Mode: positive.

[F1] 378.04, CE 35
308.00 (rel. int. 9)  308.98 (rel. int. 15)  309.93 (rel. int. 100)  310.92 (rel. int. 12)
Likely inorganic or metal-containing ion. A better scan would help confirm this. It comes off at 54.1 min.

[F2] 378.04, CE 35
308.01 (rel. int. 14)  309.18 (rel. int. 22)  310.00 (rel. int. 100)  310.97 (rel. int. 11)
Likely inorganic or metal-containing ion. A better scan would help confirm this. It comes off at 54.1 min.

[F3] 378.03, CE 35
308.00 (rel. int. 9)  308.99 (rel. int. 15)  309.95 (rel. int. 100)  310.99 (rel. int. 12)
Likely inorganic or metal-containing ion. It comes off at 54.1 min.

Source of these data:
Listed for the study as a whole: Arabidopsis thaliana, blank sample
Mass spectrometer: LTQ-FT (Thermo Fisher Scientific)
Run details: genotype: wild-type; tissue: leaf; ecotype: Col-0; organism: Arabidopsis thaliana
Project: Arabidopsis thaliana leaf metabolite analysis
